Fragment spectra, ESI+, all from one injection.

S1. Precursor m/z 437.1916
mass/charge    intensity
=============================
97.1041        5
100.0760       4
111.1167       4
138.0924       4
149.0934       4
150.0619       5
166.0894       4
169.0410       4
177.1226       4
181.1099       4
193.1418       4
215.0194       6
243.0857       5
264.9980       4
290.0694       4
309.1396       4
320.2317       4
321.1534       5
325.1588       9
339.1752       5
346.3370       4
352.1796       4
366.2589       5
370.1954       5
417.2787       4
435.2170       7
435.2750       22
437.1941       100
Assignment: Tentative composition C24H30NaO6+. This scan alone may not settle the call. RT 5.1 min.

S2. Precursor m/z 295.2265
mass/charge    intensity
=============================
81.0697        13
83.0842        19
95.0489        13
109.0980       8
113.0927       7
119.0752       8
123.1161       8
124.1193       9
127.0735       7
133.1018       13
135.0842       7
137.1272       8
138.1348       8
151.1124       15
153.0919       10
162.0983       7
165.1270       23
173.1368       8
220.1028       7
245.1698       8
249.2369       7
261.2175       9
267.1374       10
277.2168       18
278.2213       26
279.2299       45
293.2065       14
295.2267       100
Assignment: Composition C18H31O3+; not identified further. RT 5.1 min.

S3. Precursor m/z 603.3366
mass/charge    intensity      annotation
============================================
102.0270       3
125.0950       20             C8H13O+
153.0891       12
171.1012       14             C9H15O3+
189.1122       20             C9H17O4+
190.1130       4
227.1276       92             C12H19O4+
228.1329       13
241.1468       3
245.1411       5
305.1778       4
337.1081       4
365.1360       11
379.2055       6
397.2231       40             C21H33O7+
398.2214       11
415.2335       100            C21H35O8+
415.9814       3
416.2356       23
417.2366       6
549.3006       10
550.3137       6
567.2450       3
567.3145       33             C30H47O10+ (2 H2O lost)
568.3239       9
585.3238       68             C30H49O11+ (H2O lost)
586.3299       28
601.3716       3
Assignment: Tentative composition C30H51O12+. RT 5.1 min.

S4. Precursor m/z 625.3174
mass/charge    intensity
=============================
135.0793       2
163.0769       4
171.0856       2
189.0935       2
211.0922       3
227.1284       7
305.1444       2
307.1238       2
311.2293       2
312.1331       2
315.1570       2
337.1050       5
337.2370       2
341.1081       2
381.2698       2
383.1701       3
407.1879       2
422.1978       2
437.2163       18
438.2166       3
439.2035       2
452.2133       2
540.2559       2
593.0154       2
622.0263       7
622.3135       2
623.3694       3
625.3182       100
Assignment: Tentative composition C30H50NaO12+. This scan alone may not settle the call. RT 5.1 min.

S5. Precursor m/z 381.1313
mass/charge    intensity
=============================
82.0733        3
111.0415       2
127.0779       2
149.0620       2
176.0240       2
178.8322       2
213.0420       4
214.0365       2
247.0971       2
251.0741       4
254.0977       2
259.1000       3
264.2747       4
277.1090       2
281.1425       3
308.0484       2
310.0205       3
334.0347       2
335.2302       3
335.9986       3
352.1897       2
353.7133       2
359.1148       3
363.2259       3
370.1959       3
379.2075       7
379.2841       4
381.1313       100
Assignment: Tentative composition C20H22NaO6+. This scan alone may not settle the call. RT 5.1 min.

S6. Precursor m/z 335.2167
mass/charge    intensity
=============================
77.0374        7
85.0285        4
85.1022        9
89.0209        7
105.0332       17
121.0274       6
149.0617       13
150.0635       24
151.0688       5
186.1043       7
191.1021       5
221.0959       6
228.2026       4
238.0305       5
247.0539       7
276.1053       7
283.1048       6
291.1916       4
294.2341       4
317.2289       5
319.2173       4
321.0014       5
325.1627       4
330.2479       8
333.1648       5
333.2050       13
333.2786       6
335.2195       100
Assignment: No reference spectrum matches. Formula: undetermined. By mass alone: 85.0285 C4H5O2+. RT 5.1 min.

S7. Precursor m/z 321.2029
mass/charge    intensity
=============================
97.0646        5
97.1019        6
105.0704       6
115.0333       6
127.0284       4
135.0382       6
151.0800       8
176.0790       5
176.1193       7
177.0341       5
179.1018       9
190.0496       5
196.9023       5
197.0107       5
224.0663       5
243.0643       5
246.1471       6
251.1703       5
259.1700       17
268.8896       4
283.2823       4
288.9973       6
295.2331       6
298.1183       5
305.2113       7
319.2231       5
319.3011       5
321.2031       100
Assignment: Composition C17H30NaO4+; not identified further. Another ion of the same compound would help confirm this. RT 5.1 min.

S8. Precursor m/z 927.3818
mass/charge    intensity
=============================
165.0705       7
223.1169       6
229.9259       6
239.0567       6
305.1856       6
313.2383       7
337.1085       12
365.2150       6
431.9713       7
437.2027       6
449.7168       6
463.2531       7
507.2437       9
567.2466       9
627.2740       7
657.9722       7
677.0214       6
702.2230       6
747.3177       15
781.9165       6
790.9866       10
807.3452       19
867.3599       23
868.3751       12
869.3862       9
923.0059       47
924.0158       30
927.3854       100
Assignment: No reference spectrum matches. Formula: undetermined. Mass differences fit C2H4O2 to 867.3599, C6H12O6 to 747.3177. RT 5.2 min.

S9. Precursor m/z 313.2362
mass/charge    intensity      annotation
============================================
81.0685        5
83.0848        2
97.0635        2
105.0278       3
105.0685       3
107.0861       4              C8H11+
111.0814       4
113.0936       2
121.0975       2
123.1134       2
127.1126       12
147.1165       2
149.0588       100            C9H9O2+
150.0653       9
161.1327       4
165.1251       5
179.1423       11             C12H19O+
183.1398       3
231.2089       3
249.2200       6              C17H29O+ (CH2O2 + H2O lost)
250.2232       2
277.2162       19             C18H29O2+ (2 H2O lost)
278.2141       3
283.1910       2
294.2198       2
295.2278       52             C18H31O3+ (H2O lost)
296.2296       16
311.1745       3
Assignment: Ion C18H33O4+, likely [M+H]+ of C18H32O4; structure open. Confidence 0.81. RT 5.2 min.

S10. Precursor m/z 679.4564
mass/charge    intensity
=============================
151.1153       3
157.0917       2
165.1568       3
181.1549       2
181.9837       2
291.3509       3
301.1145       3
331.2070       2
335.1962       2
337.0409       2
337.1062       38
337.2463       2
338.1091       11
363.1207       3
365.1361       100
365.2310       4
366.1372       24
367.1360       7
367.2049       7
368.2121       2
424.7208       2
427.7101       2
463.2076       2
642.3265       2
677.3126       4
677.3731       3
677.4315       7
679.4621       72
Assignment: Tentative composition C33H68NaO12+. Another ion of the same compound would help confirm this. RT 5.2 min.

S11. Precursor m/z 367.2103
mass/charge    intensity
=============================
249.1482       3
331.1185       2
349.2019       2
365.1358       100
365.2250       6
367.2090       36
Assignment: Tentative composition C20H31O6+. Another ion of the same compound would help confirm this. Much of the strong signal is not assigned to this ion. RT 5.2 min.

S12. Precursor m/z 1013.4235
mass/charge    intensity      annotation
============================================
119.0856       6              C9H11+
143.0841       8
167.0837       8
169.1015       8              C13H13+
203.0876       7              C7H16NaO5+
209.1138       6              C10H18NaO3+
213.1215       8
218.1205       6
250.7721       8
259.1649       6              C15H24NaO2+
279.1585       7              C16H23O4+
285.1536       6              C11H25O8+
325.1602       10             C15H26NaO6+
331.1967       11
458.1931       7              C25H30O8+•
545.8384       6
606.7996       6
653.3013       15
713.3190       7
714.3134       8
752.4741       7
773.3266       6              C29H57O23+
833.3594       30
895.3831       6              C40H63O22+
953.3915       10             C44H66NaO21+ (C2H4O2 lost)
954.4067       7
1006.8081      6
1013.4229      100            precursor
Assignment: Tentative composition C46H70NaO23+. This scan alone may not settle the call. Confidence 0.78. RT 5.2 min.

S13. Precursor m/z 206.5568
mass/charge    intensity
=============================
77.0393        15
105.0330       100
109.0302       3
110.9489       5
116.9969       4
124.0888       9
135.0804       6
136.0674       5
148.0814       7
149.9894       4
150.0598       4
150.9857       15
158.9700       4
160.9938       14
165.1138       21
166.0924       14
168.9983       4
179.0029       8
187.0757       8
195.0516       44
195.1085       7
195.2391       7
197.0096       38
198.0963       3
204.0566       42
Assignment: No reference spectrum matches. Formula: undetermined. RT 5.3 min.

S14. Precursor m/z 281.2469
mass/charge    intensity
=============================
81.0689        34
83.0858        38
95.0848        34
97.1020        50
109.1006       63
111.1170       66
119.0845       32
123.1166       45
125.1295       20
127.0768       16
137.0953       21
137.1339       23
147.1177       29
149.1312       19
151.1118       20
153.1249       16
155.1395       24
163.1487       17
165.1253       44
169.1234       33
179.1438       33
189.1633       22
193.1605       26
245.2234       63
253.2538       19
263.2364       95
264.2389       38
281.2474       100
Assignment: Composition C18H33O2+; not identified further. This scan alone may not settle the call. RT 5.3 min.

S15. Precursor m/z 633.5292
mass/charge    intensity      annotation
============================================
83.0848        5              C6H11+
97.1005        6              C7H13+
111.1161       4
123.1191       2
133.1007       2
139.1490       2
141.1282       3
147.1162       3
149.0599       100            C9H9O2+
150.0617       7
155.1065       3
165.1263       3
173.1142       2
179.1444       3
197.1544       2
207.1709       2
245.2275       8
246.2326       2
253.2525       2
263.2374       12             C18H31O+
264.2422       5
281.2472       56             C18H33O2+
282.2498       11
299.2573       47             C18H35O3+
300.2605       11
315.1210       5
317.2689       9              C18H37O4+
337.1047       4
Assignment: Tentative composition C36H73O8+. Confidence 0.67. RT 5.3 min.

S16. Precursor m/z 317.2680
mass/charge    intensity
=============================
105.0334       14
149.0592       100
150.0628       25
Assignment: Ion C18H37O4+, likely [M+H]+ of C18H36O4; structure open. RT 5.4 min.

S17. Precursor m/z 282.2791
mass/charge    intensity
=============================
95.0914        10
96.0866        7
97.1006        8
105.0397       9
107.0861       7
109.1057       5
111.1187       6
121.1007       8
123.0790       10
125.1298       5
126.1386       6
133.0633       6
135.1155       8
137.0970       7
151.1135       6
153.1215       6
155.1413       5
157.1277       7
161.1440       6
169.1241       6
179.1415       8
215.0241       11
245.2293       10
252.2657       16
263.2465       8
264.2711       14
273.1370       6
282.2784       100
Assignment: Tentative composition C18H36NO+. RT 5.4 min.

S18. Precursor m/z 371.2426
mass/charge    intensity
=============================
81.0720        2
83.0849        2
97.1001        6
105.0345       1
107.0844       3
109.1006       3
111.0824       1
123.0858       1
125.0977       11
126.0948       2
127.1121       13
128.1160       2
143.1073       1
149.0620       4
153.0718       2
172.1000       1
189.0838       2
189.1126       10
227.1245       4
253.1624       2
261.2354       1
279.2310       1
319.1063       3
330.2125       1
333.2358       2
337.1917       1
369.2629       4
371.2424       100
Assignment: Tentative composition C20H35O6+. This scan alone may not settle the call. RT 5.4 min.

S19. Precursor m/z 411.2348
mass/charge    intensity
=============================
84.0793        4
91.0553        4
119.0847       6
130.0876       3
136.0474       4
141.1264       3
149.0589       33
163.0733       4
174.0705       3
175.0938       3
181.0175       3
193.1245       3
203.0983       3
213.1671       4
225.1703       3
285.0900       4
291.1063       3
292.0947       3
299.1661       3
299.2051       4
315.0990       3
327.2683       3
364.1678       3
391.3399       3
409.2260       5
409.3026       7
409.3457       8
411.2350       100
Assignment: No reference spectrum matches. Formula: undetermined. By mass alone: 119.0847 C9H11+. RT 5.4 min.

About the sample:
Organism: Homo sapiens
Instrument: maXis
Preparation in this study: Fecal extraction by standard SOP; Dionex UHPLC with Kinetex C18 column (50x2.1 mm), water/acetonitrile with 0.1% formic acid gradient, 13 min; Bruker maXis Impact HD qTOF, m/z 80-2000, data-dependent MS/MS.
Material: feces
Project: Danone fermentation study
